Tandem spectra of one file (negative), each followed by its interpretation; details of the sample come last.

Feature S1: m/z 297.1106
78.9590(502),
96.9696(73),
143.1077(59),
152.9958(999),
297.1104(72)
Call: Likely the lipid LPA 8:0 (C11H23O7P, [M-H]-). Collision energy 27.5.
Peak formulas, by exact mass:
  m/z 297.1104 C11H22O7P- precursor
  m/z 152.9958 C3H6O5P-
  m/z 143.1077 C8H15O2-
  m/z 96.9696 H2O4P-
  m/z 78.9590 O3P-

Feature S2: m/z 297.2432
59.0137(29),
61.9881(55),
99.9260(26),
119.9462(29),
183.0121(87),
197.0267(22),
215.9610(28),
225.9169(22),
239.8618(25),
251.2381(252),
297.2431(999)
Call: Ion formula probably C18H33O3-. The call may need more than this one scan. Collision energy 27.5.
Peak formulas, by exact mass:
  m/z 297.2431 C18H33O3- precursor
  m/z 251.2381 C17H31O- (CH2O2 lost)
  m/z 59.0137 C2H3O2-

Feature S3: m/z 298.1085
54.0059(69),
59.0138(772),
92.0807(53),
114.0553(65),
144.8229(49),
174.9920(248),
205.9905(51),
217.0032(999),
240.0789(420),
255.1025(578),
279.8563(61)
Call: Ion formula probably C17H16NO4-. Collision energy 27.5.
Peak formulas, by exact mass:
  m/z 255.1025 C16H15O3- (HNCO lost)
  m/z 240.0789 C15H12O3-•
  m/z 114.0553 C5H8NO2-
  m/z 59.0138 C2H3O2-

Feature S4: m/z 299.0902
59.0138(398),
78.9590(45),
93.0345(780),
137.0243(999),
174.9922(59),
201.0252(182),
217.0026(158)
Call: Tentative formulas, best first: C10H20O8P-, score 0.86. Assuming C10H20O8P-: fragments: 137.0243 C7H5O3-, 93.0345 C6H5O-, 78.9590 O3P-, 59.0138 C2H3O2-. Collision energy 27.5.

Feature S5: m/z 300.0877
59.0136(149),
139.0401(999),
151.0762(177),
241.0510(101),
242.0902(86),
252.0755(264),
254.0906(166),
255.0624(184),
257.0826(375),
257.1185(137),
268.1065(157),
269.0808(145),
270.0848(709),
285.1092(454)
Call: Ion formula probably C16H14NO5-. Collision energy 27.5.

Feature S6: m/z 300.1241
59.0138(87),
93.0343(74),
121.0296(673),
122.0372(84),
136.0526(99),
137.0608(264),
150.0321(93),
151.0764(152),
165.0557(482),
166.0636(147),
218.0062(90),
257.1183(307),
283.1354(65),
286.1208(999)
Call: Ion C17H18NO4-, likely [M-H]- of C17H19NO4; structure open. Collision energy 27.5.
Peak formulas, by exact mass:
  m/z 257.1183 C16H17O3- (HNCO lost)
  m/z 166.0636 C9H10O3-•
  m/z 165.0557 C9H9O3-
  m/z 151.0764 C9H11O2-
  m/z 137.0608 C8H9O2-
  m/z 121.0296 C7H5O2-
  m/z 93.0343 C6H5O-
  m/z 59.0138 C2H3O2-

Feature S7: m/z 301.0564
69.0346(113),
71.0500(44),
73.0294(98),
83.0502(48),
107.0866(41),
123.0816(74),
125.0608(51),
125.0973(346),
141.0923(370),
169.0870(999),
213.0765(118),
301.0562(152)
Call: Ion C12H13O9-, likely [M-H]- of C12H14O9; structure open. Collision energy 27.5.
Peak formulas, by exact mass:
  m/z 301.0562 C12H13O9- precursor
  m/z 213.0765 C10H13O5- (C2O4 lost)
  m/z 169.0870 C9H13O3-
  m/z 125.0608 C7H9O2-
  m/z 123.0816 C8H11O-
  m/z 107.0866 C8H11-
  m/z 83.0502 C5H7O-
  m/z 73.0294 C3H5O2-
  m/z 71.0500 C4H7O-
  m/z 69.0346 C4H5O-

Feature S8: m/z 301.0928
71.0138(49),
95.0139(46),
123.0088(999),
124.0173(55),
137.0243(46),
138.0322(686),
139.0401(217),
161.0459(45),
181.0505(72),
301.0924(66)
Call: Tentatively Tachioside, COc1cc(OC2OC(CO)C(O)C(O)C2O)ccc1O or a related isomer (C13H18O8, [M-H]-). Likely class: Organooxygen compounds. Collision energy 27.5.
Ranked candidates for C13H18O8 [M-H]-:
  Tachioside, COc1cc(OC2OC(CO)C(O)C(O)C2O)ccc1O: 18%
  Methoxybenzenediol + O-Hex, COc1cc(O)ccc1OC1OC(CO)C(O)C(O)C1O: 5%
  other: 77%
Peak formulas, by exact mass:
  m/z 301.0924 C13H17O8- precursor
  m/z 181.0505 C9H9O4-
  m/z 161.0459 C6H9O5-
  m/z 139.0401 C7H7O3-
  m/z 138.0322 C7H6O3-•
  m/z 137.0243 C7H5O3-
  m/z 95.0139 C5H3O2-
  m/z 71.0138 C3H3O2-

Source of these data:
Species named by the depositors: Stemona japonica
Acquired on: Q Exactive
Data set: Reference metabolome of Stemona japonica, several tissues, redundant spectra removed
